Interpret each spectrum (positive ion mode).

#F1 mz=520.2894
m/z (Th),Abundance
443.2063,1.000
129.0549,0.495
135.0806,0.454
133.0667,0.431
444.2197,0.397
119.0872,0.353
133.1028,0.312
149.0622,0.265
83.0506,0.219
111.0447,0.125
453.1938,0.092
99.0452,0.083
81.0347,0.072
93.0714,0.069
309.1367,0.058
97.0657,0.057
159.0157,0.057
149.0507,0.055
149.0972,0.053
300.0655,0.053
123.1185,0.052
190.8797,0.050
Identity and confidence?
By mass alone: 135.0806 C9H11O+, 129.0549 C6H9O3+, 111.0447 C6H7O2+. Eluted at 4.7 min.

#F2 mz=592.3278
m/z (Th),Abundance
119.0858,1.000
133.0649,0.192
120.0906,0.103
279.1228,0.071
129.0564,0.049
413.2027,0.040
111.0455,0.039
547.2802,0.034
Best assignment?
By mass alone: 133.0649 C9H9O+, 119.0858 C9H11+. Eluted at 5.6 min.

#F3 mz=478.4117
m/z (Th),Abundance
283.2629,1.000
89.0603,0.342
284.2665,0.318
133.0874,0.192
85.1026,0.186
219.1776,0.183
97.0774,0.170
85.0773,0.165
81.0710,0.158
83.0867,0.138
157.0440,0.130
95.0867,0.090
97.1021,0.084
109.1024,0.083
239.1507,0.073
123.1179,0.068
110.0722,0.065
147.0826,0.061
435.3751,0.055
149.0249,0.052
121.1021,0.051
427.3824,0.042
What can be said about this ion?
By mass alone: 121.1021 C9H13+, 110.0722 C5H8N3+, 89.0603 C4H9O2+. Possible markers: 89.0603 (polyethylene glycol unit). Eluted at 5.8 min.

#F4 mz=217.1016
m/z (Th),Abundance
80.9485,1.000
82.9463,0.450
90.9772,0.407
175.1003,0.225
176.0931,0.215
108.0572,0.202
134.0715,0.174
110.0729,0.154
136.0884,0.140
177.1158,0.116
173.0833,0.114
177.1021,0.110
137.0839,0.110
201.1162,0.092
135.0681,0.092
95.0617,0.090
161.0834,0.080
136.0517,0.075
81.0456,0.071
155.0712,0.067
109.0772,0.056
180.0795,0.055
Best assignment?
No confident match or formula. Eluted at 7.6 min.

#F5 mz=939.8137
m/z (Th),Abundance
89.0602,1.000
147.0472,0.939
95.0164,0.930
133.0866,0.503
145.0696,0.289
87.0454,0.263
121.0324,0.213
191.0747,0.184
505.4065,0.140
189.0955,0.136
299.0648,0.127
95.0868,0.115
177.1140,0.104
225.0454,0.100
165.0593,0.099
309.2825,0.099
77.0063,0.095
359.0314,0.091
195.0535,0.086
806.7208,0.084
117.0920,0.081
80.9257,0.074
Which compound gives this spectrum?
Composition C59H107N2O6+; not identified further. This ion alone may not settle the call. Eluted at 7.7 min.

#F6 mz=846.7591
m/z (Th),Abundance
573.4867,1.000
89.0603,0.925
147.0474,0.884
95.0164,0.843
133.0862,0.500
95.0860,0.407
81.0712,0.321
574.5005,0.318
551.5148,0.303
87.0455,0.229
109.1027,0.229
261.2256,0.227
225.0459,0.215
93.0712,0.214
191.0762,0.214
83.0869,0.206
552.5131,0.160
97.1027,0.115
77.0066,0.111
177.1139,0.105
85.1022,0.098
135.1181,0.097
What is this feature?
By mass alone: 133.0862 C6H13O3+, 95.0860 C7H11+, 89.0603 C4H9O2+. Possible markers: 133.0862 (polyethylene glycol unit), 89.0603 (polyethylene glycol unit). Eluted at 7.7 min.

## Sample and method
Listed for the study as a whole: Homo sapiens, environmental samples
Mass spectrometer: Orbitrap (Q-Exactive)
Preparation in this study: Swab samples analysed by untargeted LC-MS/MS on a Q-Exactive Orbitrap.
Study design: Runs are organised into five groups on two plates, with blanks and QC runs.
Material: swab
